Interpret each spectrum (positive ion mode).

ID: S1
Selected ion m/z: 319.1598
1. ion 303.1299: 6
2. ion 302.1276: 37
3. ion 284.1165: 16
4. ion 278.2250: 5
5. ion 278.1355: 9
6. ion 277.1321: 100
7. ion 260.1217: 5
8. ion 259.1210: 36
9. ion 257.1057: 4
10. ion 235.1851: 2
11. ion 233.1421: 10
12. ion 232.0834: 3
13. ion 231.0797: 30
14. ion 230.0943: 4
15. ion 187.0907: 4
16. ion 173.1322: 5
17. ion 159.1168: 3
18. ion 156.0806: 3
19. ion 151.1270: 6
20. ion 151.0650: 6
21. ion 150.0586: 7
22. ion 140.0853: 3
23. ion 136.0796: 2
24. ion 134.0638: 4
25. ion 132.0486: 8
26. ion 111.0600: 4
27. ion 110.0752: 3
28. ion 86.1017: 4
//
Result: Reads as metal adduct ion. Estimated probability 0.55. Elutes at 179 s.

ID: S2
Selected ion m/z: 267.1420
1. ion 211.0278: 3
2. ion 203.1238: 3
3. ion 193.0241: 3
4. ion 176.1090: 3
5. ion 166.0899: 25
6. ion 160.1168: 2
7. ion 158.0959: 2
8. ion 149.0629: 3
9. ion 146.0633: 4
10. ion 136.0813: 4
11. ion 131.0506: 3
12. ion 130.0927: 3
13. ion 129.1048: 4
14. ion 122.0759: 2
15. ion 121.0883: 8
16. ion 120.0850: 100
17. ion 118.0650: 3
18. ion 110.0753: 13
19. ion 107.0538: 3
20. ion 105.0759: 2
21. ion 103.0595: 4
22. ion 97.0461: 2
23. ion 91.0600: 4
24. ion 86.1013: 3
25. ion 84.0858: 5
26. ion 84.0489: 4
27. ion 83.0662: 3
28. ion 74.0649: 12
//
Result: Best ion formula, uncertain: C18H19O2+. This spectrum alone may not be enough to confirm it. Much of the strong signal is not assigned to this ion. Elutes at 145 s.

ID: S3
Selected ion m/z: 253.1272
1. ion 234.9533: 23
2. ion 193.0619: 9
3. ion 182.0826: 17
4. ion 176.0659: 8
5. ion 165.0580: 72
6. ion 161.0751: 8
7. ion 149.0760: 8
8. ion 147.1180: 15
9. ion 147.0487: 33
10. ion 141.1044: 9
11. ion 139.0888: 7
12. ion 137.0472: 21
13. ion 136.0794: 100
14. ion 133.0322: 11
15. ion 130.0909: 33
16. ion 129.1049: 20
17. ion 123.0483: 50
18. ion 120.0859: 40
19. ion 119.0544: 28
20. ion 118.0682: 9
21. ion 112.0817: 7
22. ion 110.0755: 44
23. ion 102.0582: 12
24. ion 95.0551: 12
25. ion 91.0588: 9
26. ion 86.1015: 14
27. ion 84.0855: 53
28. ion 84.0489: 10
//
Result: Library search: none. Formula: undetermined. Elutes at 44 s.

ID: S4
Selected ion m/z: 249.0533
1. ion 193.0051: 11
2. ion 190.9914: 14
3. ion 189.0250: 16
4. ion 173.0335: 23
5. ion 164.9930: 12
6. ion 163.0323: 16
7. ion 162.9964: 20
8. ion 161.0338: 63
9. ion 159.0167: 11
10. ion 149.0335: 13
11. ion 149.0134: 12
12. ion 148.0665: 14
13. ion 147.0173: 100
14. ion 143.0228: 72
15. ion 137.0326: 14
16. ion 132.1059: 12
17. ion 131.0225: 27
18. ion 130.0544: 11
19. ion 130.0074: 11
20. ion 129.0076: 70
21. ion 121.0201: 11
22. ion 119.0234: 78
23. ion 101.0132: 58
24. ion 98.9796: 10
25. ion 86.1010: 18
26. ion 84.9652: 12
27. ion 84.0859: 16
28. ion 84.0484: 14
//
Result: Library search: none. Ranked ion formulas (unconfirmed): C11H9N2O5+ 0.11. Elutes at 23 s.

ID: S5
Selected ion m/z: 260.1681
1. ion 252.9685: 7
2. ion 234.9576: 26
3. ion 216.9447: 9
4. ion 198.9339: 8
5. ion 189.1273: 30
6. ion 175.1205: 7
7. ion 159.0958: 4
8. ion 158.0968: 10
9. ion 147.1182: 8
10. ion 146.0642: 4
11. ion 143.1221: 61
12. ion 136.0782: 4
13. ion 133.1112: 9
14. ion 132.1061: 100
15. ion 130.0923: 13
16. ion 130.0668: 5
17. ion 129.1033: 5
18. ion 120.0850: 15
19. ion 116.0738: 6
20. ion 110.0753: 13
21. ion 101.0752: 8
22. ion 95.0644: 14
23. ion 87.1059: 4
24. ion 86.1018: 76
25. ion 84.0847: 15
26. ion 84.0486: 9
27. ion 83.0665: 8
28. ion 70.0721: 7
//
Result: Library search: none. Formula: undetermined. Elutes at 147 s.

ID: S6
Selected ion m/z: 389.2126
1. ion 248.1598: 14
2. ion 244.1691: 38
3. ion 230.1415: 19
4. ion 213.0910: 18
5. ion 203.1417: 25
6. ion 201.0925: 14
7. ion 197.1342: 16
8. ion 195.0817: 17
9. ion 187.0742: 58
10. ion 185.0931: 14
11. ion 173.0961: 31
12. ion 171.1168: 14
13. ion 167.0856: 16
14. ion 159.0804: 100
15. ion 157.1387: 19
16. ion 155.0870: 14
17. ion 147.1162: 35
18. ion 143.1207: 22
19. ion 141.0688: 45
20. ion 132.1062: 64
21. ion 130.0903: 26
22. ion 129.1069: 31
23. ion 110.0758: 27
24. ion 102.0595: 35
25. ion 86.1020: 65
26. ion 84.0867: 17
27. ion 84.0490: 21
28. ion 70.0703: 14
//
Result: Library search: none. Formula: undetermined. Elutes at 167 s.

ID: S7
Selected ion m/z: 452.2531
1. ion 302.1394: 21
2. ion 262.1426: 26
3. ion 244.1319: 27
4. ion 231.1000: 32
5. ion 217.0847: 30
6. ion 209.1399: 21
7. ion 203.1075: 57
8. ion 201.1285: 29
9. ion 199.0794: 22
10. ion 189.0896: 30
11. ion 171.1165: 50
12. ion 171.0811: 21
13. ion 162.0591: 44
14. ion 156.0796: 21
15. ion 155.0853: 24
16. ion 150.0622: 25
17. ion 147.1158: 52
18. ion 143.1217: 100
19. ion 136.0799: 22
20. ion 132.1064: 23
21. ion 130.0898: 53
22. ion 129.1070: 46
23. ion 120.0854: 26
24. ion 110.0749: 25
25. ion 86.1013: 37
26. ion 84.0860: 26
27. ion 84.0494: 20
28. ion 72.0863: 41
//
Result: Best ion formula, uncertain: C20H38NO10+. This spectrum alone may not be enough to confirm it. Elutes at 168 s.

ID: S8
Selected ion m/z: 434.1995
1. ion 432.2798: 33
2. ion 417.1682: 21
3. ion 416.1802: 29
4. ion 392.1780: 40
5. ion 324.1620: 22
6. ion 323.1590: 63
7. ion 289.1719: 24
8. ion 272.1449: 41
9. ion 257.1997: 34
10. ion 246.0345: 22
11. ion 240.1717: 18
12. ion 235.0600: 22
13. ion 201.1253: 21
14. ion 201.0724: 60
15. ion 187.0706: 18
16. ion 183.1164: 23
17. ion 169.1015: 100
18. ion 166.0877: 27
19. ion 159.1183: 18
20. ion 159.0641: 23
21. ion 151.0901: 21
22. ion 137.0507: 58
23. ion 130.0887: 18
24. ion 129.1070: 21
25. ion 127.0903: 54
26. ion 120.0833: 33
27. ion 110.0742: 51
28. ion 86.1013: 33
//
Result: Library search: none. Formula: undetermined. Mass differences fit C6H10O5 to 272.1449. Elutes at 55 s.

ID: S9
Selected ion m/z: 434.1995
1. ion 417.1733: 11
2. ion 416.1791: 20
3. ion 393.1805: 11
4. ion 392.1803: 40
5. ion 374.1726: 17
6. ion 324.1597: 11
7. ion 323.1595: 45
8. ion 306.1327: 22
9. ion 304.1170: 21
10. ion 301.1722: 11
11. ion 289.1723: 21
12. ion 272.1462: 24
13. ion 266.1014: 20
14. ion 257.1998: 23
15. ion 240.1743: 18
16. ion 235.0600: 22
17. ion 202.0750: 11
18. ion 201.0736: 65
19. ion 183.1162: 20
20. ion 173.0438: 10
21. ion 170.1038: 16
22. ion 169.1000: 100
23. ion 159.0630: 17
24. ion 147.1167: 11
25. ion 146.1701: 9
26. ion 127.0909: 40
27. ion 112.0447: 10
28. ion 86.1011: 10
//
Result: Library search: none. Formula: undetermined. Mass differences fit NH3 to 417.1733, C6H10O5 to 272.1462. Elutes at 68 s.

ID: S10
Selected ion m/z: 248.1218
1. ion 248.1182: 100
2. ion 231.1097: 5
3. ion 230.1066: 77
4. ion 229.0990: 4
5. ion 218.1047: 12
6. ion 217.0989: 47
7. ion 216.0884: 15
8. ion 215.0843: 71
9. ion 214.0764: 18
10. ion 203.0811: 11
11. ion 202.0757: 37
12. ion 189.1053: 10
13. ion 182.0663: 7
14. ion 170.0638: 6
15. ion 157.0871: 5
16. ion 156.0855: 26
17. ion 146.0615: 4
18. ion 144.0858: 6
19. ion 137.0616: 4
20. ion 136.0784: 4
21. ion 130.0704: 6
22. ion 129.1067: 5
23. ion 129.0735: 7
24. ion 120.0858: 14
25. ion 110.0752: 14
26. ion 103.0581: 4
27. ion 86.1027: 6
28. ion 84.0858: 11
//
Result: Reads as metal adduct ion. Estimated probability 0.51. Elutes at 165 s.

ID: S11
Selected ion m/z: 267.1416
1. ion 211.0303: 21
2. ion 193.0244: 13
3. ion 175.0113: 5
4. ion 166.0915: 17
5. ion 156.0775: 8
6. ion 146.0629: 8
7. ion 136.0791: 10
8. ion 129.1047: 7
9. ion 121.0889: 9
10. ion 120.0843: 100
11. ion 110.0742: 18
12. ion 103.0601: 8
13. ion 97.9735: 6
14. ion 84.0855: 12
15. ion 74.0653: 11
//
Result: Best ion formula, uncertain: C18H19O2+. This spectrum alone may not be enough to confirm it. Much of the strong signal is not assigned to this ion. Elutes at 136 s.

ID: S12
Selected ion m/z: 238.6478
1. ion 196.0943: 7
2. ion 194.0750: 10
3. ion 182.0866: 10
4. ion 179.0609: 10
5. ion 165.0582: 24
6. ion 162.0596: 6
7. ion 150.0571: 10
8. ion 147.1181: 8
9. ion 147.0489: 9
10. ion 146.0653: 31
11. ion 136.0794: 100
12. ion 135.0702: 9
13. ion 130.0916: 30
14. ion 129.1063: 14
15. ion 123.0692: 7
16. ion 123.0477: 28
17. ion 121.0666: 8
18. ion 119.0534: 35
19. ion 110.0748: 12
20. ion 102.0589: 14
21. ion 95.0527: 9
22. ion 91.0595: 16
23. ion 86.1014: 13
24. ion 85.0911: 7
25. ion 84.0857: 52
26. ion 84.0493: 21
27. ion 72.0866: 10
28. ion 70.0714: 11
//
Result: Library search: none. Formula: undetermined. Elutes at 42 s.

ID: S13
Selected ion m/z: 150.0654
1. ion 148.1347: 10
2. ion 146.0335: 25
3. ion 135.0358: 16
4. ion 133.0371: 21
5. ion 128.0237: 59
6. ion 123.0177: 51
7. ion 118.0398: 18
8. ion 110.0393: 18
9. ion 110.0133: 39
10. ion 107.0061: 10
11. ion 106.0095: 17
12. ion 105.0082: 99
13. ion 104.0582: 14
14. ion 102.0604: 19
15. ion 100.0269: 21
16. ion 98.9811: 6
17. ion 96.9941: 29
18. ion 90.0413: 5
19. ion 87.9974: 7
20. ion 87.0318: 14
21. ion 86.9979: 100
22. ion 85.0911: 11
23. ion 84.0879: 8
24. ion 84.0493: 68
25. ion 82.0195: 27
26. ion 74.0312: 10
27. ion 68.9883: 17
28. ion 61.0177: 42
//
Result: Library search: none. Formula: undetermined. Mass differences fit CH4O to 118.0398, C2H7N to 105.0082. Elutes at 24 s.

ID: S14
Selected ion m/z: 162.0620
1. ion 162.0590: 50 C6H12NO2S+ precursor
2. ion 145.0533: 5
3. ion 144.0490: 67 C6H10NOS+ (H2O lost)
4. ion 135.0669: 3
5. ion 134.0638: 38 C5H12NOS+ (CO lost)
6. ion 133.0570: 7
7. ion 117.0594: 9
8. ion 117.0405: 3
9. ion 116.0538: 100 C5H10NS+ (CH2O2 lost)
10. ion 107.0534: 11 C4H11OS+ (C2HNO lost)
11. ion 106.0702: 8 C4H12NS+ (C2O2 lost)
12. ion 105.0491: 4
13. ion 91.0594: 4 C4H11S+ (C2HNO2 lost)
14. ion 90.0439: 3
15. ion 89.0433: 41 C4H9S+ (C2H3NO2 lost)
16. ion 79.0598: 3
//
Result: Ion C6H12NO2S+, likely [M+H]+ of C6H11NO2S; structure open. Estimated probability 0.83. Elutes at 170 s.

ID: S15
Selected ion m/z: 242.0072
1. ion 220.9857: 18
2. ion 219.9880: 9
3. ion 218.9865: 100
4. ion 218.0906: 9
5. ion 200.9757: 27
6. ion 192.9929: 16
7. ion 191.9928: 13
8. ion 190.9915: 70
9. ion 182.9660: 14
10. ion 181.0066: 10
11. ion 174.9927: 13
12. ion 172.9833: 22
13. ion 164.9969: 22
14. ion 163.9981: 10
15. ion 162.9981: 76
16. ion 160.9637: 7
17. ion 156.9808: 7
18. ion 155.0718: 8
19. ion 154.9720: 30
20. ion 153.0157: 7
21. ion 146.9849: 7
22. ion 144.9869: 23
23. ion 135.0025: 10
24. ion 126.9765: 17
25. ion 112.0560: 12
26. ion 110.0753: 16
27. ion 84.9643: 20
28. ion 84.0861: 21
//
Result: Reads as inorganic or metal-containing ion. Estimated probability 0.80. Elutes at 21 s.

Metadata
Organism or sample type: Mus musculus
Acquired on: impact
Study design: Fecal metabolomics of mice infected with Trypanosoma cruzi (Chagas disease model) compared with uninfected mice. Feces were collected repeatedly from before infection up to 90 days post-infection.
Time: day 90 post-infection
Extract: 50% methanol
Treatment: uninfected control
Health: healthy
Infection phase: post
Method: LC-MS C18 positive ESI, maXis Impact
Material: feces
Latitude and longitude as deposited: 32.84 N, 117.26 W
